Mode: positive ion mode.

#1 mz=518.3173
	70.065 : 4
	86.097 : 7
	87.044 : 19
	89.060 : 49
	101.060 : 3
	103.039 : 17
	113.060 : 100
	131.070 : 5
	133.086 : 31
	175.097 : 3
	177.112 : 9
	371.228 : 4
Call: C22H48NO12+; most likely C22H44O12 as [M+NH4]+. No structure assigned. Retention 2.8 min.
Annotated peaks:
  m/z 87.044 C4H7O2+
  m/z 89.060 C4H9O2+
  m/z 103.039 C4H7O3+
  m/z 113.060 C6H9O2+
  m/z 131.070 C6H11O3+
  m/z 177.112 C8H17O4+
  m/z 371.228 C16H35O9+

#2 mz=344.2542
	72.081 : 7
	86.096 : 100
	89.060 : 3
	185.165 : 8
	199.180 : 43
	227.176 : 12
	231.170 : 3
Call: Tentatively Val-Leu-Ile, CCC(C)C(NC(=O)C(CC(C)C)NC(=O)C(N)C(C)C)C(=O)O or a related isomer (C17H33N3O4, [M+H]+). Likely class: Polypeptides. Retention 2.9 min.
Annotated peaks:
  m/z 72.081 C4H10N+
  m/z 86.096 C5H12N+
  m/z 185.165 C10H21N2O+
  m/z 199.180 C11H23N2O+
  m/z 227.176 C12H23N2O2+

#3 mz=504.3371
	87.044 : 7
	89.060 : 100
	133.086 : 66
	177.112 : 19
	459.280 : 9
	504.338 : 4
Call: Tentatively CCOCCOCCOCCOCCOCCOCCOCCOCCOCCOCCO (C22H46O11, [M+NH4]+). Likely class: Organooxygen compounds. Retention 2.7 min.
Structure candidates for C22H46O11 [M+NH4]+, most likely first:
  CCOCCOCCOCCOCCOCCOCCOCCOCCOCCOCCO 64%
  OCCOCCOCCOCCOCCCCOCCOCCOCCOCCOCCO 3%
  not listed 33%
Annotated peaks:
  m/z 87.044 C4H7O2+
  m/z 89.060 C4H9O2+
  m/z 177.112 C8H17O4+
  m/z 459.280 C20H43O11+ (C2H7N lost)
  m/z 504.338 precursor

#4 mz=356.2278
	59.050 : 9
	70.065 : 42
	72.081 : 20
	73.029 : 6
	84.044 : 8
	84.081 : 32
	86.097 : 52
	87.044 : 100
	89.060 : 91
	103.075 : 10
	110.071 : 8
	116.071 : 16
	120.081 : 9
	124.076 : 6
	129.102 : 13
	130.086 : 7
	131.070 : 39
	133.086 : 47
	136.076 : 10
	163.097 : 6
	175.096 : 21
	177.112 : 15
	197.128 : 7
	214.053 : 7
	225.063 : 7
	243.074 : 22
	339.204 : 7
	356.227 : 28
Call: Best ion formula, uncertain: C15H34NO8+. Retention 2.8 min.
Annotated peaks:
  m/z 59.050 C3H7O+
  m/z 73.029 C3H5O2+
  m/z 87.044 C4H7O2+
  m/z 89.060 C4H9O2+
  m/z 103.075 C5H11O2+
  m/z 131.070 C6H11O3+
  m/z 163.097 C7H15O4+
  m/z 175.096 C8H15O4+
  m/z 177.112 C8H17O4+
  m/z 356.227 precursor

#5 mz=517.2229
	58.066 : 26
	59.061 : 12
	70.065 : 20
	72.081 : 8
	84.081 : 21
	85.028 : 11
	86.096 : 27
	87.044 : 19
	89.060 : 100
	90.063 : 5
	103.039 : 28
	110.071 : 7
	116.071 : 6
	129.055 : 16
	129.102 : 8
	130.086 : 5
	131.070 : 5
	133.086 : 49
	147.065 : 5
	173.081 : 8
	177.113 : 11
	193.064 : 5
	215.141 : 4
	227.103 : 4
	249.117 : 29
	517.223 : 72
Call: Low-mass fragments fit 129.102 C6H13N2O+, 116.071 C5H10NO2+, 110.071 C5H8N3+, 103.039 C4H7O3+, 89.060 C4H9O2+, 87.044 C4H7O2+, 86.096 C5H12N+, 85.028 C4H5O2+, 84.081 C5H10N+, 72.081 C4H10N+, 70.065 C4H8N+, 59.061 C2H7N2+, 58.066 C3H8N+. Retention 2.7 min.

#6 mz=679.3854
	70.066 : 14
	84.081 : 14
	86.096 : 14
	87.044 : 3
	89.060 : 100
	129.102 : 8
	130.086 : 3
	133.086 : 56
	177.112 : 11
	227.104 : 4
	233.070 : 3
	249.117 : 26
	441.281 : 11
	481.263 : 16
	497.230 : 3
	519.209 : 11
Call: C28H59N2O16+; most likely C28H55NO16 as [M+NH4]+. No structure assigned. Likely class: Organooxygen compounds. A better scan would help confirm this. Retention 2.7 min.
Structure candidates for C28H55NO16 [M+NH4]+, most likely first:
  CC(=O)NC1C(OCCOCCOCCOCCOCCOCCOCCOCCOCCOCCO)OC(CO)C(O)C1O (in silico) 12%
  not listed 88%
Annotated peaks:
  m/z 70.066 C4H8N+
  m/z 84.081 C5H10N+
  m/z 86.096 C5H12N+
  m/z 89.060 C4H9O2+
  m/z 129.102 C6H13N2O+
  m/z 177.112 C8H17O4+
  m/z 441.281 C19H41N2O9+

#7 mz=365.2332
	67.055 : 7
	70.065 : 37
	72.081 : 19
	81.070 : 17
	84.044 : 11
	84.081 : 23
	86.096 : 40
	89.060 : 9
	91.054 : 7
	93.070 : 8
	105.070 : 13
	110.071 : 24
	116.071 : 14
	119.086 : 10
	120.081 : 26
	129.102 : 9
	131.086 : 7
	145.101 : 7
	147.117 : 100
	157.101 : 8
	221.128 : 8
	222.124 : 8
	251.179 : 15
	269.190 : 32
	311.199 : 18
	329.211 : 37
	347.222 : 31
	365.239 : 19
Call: Precursor loses H2O to 347.222. Low-mass fragments fit 157.101 C12H13+, 147.117 C11H15+, 145.101 C11H13+, 131.086 C10H11+, 129.102 C6H13N2O+, 120.081 C8H10N+, 119.086 C9H11+, 116.071 C5H10NO2+, 110.071 C5H8N3+, 105.070 C8H9+, 93.070 C7H9+, 91.054 C7H7+, 89.060 C4H9O2+, 86.096 C5H12N+, 84.081 C5H10N+, 84.044 C4H6NO+, 81.070 C6H9+, 72.081 C4H10N+, 70.065 C4H8N+, 67.055 C5H7+. Retention 2.8 min.

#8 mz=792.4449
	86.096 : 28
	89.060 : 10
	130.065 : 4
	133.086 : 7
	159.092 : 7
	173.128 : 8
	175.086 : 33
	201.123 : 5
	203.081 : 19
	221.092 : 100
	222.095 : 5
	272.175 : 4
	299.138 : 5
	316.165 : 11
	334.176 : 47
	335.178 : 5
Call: Low-mass fragments fit 159.092 C10H11N2+, 89.060 C4H9O2+, 86.096 C5H12N+. Retention 2.8 min.

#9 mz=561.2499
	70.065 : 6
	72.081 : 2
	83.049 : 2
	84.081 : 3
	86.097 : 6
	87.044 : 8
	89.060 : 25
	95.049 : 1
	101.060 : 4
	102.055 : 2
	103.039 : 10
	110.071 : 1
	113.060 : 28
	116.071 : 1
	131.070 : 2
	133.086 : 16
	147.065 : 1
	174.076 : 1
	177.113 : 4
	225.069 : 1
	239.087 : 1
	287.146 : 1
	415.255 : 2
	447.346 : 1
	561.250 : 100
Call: Tentative formulas, best first: C21H41N2O15+, score 0.64. Under C21H41N2O15+: assigned ions: 415.255 C18H39O10+, 287.146 C9H23N2O8+, 177.113 C8H17O4+, 147.065 C6H11O4+, 131.070 C6H11O3+, 116.071 C5H10NO2+, 113.060 C6H9O2+, 103.039 C4H7O3+, 102.055 C4H8NO2+, 101.060 C5H9O2+, 89.060 C4H9O2+, 87.044 C4H7O2+, 86.097 C5H12N+, 84.081 C5H10N+, 83.049 C5H7O+, 72.081 C4H10N+, 70.065 C4H8N+. Retention 2.9 min.

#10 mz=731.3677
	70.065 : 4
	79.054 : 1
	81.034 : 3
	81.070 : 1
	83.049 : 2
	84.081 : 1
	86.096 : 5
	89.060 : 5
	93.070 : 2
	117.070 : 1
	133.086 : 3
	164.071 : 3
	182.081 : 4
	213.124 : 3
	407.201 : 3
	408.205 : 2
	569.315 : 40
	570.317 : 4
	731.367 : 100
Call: Precursor loses C6H10O5 to 569.315. Low-mass fragments fit 89.060 C4H9O2+, 86.096 C5H12N+, 81.034 C5H5O+, 70.065 C4H8N+. Retention 2.8 min.

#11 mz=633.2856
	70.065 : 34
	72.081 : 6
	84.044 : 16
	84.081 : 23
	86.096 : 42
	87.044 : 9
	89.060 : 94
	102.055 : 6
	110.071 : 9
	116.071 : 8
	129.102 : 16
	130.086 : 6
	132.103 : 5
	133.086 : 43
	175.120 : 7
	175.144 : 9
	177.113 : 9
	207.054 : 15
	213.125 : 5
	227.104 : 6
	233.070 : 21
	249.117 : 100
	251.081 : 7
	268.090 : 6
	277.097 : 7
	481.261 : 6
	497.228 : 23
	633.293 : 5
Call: Low-mass fragments fit 132.103 C6H14NO2+, 130.086 C6H12NO2+, 129.102 C6H13N2O+, 116.071 C5H10NO2+, 102.055 C4H8NO2+, 89.060 C4H9O2+, 87.044 C4H7O2+, 86.096 C5H12N+, 84.081 C5H10N+, 84.044 C4H6NO+, 72.081 C4H10N+, 70.065 C4H8N+. Retention 2.7 min.

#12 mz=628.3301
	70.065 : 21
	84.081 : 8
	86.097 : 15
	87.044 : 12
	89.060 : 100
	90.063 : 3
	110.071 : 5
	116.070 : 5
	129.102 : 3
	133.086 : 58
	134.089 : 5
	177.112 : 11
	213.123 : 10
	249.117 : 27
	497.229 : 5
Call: Low-mass fragments fit 110.071 C5H8N3+, 89.060 C4H9O2+, 87.044 C4H7O2+, 86.097 C5H12N+, 84.081 C5H10N+, 70.065 C4H8N+. Retention 2.7 min.

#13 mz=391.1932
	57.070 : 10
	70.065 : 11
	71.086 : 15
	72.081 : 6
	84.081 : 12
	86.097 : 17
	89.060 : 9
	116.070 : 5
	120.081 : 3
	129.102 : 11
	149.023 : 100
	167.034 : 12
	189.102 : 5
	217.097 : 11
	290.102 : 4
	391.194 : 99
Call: Low-mass fragments fit 129.102 C6H13N2O+, 116.070 C5H10NO2+, 89.060 C4H9O2+, 86.097 C5H12N+, 84.081 C5H10N+, 72.081 C4H10N+, 71.086 C5H11+, 70.065 C4H8N+, 57.070 C4H9+. Retention 2.9 min.

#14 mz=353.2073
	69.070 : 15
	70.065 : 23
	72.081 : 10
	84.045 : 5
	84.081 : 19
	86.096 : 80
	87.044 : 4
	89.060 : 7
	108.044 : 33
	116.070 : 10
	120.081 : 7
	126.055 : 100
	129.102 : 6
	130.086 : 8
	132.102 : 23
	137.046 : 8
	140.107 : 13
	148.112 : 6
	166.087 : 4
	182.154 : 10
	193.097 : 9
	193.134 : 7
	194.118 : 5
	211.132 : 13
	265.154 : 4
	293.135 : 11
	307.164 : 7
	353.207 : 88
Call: Tentative formulas, best first: C18H29N2O5+, score 0.61. Under C18H29N2O5+: main product ions: 307.164 C16H23N2O4+, 265.154 C14H21N2O3+, 211.132 C12H19O3+, 194.118 C11H16NO2+, 193.134 C11H17N2O+, 193.097 C10H13N2O2+, 182.154 C11H20NO+, 166.087 C9H12NO2+, 148.112 C10H14N+, 140.107 C8H14NO+, 132.102 C6H14NO2+, 130.086 C6H12NO2+, 129.102 C6H13N2O+, 126.055 C6H8NO2+, 120.081 C8H10N+, 116.070 C5H10NO2+, 108.044 C6H6NO+, 87.044 C4H7O2+, 86.096 C5H12N+, 84.081 C5H10N+, 84.045 C4H6NO+, 72.081 C4H10N+, 70.065 C4H8N+, 69.070 C5H9+. Retention 2.9 min.

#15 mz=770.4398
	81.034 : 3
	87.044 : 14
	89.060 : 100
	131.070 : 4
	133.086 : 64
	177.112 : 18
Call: Low-mass fragments fit 89.060 C4H9O2+, 87.044 C4H7O2+. Retention 2.9 min.

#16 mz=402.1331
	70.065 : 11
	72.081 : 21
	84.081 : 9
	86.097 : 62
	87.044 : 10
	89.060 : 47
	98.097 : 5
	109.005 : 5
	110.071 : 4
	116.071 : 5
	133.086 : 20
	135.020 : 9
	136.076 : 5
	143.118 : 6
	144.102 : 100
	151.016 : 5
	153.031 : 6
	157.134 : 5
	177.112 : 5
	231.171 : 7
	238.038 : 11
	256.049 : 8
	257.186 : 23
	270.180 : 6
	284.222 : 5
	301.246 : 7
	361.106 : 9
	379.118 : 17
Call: Low-mass fragments fit 157.134 C8H17N2O+, 144.102 C7H14NO2+, 143.118 C7H15N2O+, 116.071 C5H10NO2+, 98.097 C6H12N+, 89.060 C4H9O2+, 87.044 C4H7O2+, 86.097 C5H12N+, 84.081 C5H10N+, 72.081 C4H10N+, 70.065 C4H8N+. Tentative formulas, best first: C16H24N3O7S+, score 0.22. Retention 2.9 min.

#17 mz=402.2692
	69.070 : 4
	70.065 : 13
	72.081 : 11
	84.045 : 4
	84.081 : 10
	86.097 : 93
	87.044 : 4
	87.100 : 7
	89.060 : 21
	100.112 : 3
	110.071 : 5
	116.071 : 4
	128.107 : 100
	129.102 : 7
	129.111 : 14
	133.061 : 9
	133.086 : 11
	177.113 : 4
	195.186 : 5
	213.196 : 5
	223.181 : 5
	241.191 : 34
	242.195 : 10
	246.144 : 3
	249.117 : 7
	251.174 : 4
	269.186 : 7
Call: Composition C17H40NO9+; not identified further. Likely class: Organooxygen compounds. A better scan would help confirm this. Retention 2.7 min.
Annotated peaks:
  m/z 69.070 C5H9+
  m/z 89.060 C4H9O2+

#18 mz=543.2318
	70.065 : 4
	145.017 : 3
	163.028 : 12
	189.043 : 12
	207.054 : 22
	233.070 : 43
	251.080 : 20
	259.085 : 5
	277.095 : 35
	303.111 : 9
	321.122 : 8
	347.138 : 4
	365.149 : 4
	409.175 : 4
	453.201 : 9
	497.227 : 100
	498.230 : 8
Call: Best ion formula, uncertain: C26H36N2NaO9+. This ion alone may not settle the call. Retention 2.8 min.
Annotated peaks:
  m/z 189.043 C11H6N2Na+
  m/z 233.070 C13H10N2NaO+
  m/z 251.080 C13H12N2NaO2+
  m/z 259.085 C15H12N2NaO+
  m/z 277.095 C15H14N2NaO2+
  m/z 303.111 C17H16N2NaO2+
  m/z 321.122 C17H18N2NaO3+
  m/z 497.227 C25H34N2NaO7+ (CH2O2 lost)

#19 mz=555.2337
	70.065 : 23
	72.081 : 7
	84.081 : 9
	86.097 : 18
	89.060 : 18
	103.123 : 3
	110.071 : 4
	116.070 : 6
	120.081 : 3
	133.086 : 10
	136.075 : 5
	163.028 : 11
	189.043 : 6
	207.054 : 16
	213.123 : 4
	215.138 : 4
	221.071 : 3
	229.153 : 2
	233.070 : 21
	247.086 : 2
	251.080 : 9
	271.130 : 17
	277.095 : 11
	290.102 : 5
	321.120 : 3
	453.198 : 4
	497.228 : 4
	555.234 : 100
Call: Low-mass fragments fit 120.081 C8H10N+, 116.070 C5H10NO2+, 110.071 C5H8N3+, 103.123 C5H15N2+, 89.060 C4H9O2+, 86.097 C5H12N+, 84.081 C5H10N+, 72.081 C4H10N+, 70.065 C4H8N+. Retention 2.9 min.

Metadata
Organism: Homo sapiens
Instrument: Q Exactive
Study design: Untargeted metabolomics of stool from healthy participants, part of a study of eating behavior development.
Clinical group: healthy
Method: C18 RP-UHPLC, Q Exactive, positive mode
Extract: ethanol-water (9:1)
Material: stool
Project: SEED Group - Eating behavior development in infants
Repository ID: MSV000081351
